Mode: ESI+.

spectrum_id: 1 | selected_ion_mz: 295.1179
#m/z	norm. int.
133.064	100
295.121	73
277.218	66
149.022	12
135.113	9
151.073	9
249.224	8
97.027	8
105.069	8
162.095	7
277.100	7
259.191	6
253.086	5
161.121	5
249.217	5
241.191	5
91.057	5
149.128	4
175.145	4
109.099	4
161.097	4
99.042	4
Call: Mass differences fit C6H10O5 to 133.064. Fragments with one fitting formula: 105.069 C8H9+. Elutes at 0.6 min.

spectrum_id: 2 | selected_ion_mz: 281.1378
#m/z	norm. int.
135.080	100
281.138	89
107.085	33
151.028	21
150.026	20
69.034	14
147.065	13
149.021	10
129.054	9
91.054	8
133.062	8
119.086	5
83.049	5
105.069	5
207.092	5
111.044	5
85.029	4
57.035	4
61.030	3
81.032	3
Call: C15H21O5+; most likely C15H20O5 as [M+H]+. No structure assigned. Elutes at 0.6 min.
Peak formulas, by exact mass: 69.034 = C4H5O+; 83.049 = C5H7O+; 85.029 = C4H5O2+; 91.054 = C7H7+; 105.069 = C8H9+; 107.085 = C8H11+; 111.044 = C6H7O2+; 119.086 = C9H11+; 129.054 = C6H9O3+; 135.080 = C9H11O+; 147.065 = C6H11O4+; 281.138 = C15H21O5+ (precursor)

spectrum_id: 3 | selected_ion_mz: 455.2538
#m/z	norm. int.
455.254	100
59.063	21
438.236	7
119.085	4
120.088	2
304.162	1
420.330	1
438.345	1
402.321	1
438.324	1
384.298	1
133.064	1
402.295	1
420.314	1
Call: The ion is C26H35N2O5+. This ion alone may not settle the call. Elutes at 0.9 min.

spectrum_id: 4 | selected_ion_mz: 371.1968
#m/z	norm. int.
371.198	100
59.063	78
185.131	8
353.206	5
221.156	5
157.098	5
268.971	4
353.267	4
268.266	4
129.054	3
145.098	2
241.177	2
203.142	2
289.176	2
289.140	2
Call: Ion formula probably C21H27N2O4+. This ion alone may not settle the call. Elutes at 1.1 min.

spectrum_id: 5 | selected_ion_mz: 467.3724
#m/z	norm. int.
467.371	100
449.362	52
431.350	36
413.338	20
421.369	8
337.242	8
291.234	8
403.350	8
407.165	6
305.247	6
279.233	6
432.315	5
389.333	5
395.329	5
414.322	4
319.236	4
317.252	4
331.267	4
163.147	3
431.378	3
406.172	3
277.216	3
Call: Ion formula probably C28H51O5+. Elutes at 1.2 min.
Peak formulas, by exact mass: 163.147 = C12H19+; 277.216 = C18H29O2+; 279.233 = C18H31O2+; 305.247 = C20H33O2+; 395.329 = C28H43O+; 421.369 = C27H49O3+; 431.350 = C28H47O3+; 449.362 = C28H49O4+; 467.371 = C28H51O5+ (precursor)

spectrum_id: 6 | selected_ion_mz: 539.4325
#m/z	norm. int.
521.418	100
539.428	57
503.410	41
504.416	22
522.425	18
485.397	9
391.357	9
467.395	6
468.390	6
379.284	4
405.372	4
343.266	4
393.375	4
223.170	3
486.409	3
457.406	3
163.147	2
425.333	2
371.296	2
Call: C32H59O6+; most likely C32H58O6 as [M+H]+. No structure assigned. Elutes at 1.6 min.
Structure candidates for C32H58O6 [M+H]+, most likely first: 13,20-dioxodotriacontanedioic acid, O=C(O)CCCCCCCCCCCC(=O)CCCCCCC(=O)CCCCCCCCCCCC(=O)O 11%; none of these 89%
Peak formulas, by exact mass: 379.284 = C23H39O4+; 391.357 = C26H47O2+; 405.372 = C27H49O2+; 485.397 = C32H53O3+; 503.410 = C32H55O4+; 504.416 = C32H56O4+•; 521.418 = C32H57O5+; 522.425 = C32H58O5+•; 539.428 = C32H59O6+ (precursor)

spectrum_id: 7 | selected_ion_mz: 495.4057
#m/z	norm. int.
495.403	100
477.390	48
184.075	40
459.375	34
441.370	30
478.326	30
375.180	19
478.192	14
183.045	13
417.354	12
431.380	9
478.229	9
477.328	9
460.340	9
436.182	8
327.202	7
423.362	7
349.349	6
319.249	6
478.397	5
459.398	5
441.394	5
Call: Unknown. Elutes at 1.6 min.

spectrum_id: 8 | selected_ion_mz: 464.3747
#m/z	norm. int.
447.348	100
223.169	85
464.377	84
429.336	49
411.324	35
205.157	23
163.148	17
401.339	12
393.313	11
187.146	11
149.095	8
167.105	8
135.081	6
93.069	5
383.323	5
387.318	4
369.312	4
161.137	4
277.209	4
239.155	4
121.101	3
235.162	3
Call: Mass differences fit NH3 to 447.348, H2O + NH3 to 429.336. Tentative formulas, best first: C28H50NO4+, score 0.92. Assuming C28H50NO4+: peaks explained: 447.348 C28H47O4+, 429.336 C28H45O3+, 411.324 C28H43O2+, 401.339 C27H45O2+, 223.169 C14H23O2+, 163.148 C12H19+, 149.095 C10H13O+, 135.081 C9H11O+, 93.069 C7H9+. Elutes at 1.9 min.

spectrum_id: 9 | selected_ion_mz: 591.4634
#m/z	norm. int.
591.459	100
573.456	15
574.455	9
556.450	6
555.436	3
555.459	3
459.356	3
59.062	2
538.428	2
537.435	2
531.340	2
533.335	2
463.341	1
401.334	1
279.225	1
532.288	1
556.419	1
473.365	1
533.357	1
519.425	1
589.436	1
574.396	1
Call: Ion formula probably C36H63O6+. Elutes at 1.9 min.

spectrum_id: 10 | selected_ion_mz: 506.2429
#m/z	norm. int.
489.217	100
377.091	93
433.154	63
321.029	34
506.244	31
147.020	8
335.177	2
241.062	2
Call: C23H42NO7P2+; most likely C23H38O7P2 as [M+NH4]+. No structure assigned. Elutes at 2.1 min.
Structure candidates for C23H38O7P2 [M+NH4]+, most likely first: CC(C)(C)c1cc(C(C)(C)C)c(OP2OCC3(CO2)COP(=O)(O)OC3)c(C(C)(C)C)c1 (in silico) 18%; none of these 82%
Peak formulas, by exact mass: 147.020 = C5H8O3P+; 321.029 = C11H15O7P2+; 377.091 = C15H23O7P2+; 433.154 = C19H31O7P2+; 489.217 = C23H39O7P2+; 506.244 = C23H42NO7P2+ (precursor)

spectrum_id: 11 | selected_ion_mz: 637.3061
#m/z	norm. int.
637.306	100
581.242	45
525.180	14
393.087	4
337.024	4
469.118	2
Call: Ion formula probably C33H51O8P2+. This ion alone may not settle the call. Elutes at 2.8 min.
Peak formulas, by exact mass: 337.024 = C11H15O8P2+; 393.087 = C15H23O8P2+; 469.118 = C21H27O8P2+; 525.180 = C25H35O8P2+; 581.242 = C29H43O8P2+; 637.306 = C33H51O8P2+ (precursor)

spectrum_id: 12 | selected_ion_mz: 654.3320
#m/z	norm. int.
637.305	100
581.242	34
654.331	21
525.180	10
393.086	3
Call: Tentatively CC(C)(C)c1ccc(OP2(=O)OCC3(CO2)COP(=O)(Oc2ccc(C(C)(C)C)cc2C(C)(C)C)OC3)c(C(C)(C)C)c1 (C33H50O8P2, [M+NH4]+). Elutes at 2.8 min.
Structure candidates for C33H50O8P2 [M+NH4]+, most likely first: CC(C)(C)c1ccc(OP2(=O)OCC3(CO2)COP(=O)(Oc2ccc(C(C)(C)C)cc2C(C)(C)C)OC3)c(C(C)(C)C)c1 63%; none of these 37%
Peak formulas, by exact mass: 525.180 = C25H35O8P2+; 581.242 = C29H43O8P2+; 637.305 = C33H51O8P2+; 654.331 = C33H54NO8P2+ (precursor)

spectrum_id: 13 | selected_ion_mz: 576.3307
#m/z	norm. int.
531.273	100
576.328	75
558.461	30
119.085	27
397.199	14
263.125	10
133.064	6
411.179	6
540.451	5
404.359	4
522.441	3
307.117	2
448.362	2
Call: Mass differences fit C2H7N to 531.273. Fragments with one fitting formula: 119.085 C9H11+. Elutes at 2.8 min.

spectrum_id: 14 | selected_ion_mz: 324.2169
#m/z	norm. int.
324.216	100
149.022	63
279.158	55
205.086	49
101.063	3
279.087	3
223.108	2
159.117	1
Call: The ion is C18H30NO4+. This scan alone may not settle the call. Elutes at 3.0 min.
Peak formulas, by exact mass: 149.022 = C8H5O3+; 279.158 = C16H23O4+; 324.216 = C18H30NO4+ (precursor)

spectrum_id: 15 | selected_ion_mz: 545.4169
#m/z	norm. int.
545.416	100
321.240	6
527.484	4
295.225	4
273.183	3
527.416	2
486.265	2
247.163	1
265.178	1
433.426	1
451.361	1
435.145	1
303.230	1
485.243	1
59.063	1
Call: Ion formula probably C32H58NaO5+. This ion alone may not settle the call. Elutes at 3.2 min.
Peak formulas, by exact mass: 265.178 = C14H26NaO3+; 273.183 = C16H26NaO2+; 295.225 = C16H32NaO3+; 303.230 = C18H32NaO2+; 545.416 = C32H58NaO5+ (precursor)

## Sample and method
Sample origin: Homo sapiens
Run details: time: 1 month; clinical group: fatty liver disease (NAFLD); treatment: subcutaneous leptin; method: positive mode QTOF; material: serum
Project: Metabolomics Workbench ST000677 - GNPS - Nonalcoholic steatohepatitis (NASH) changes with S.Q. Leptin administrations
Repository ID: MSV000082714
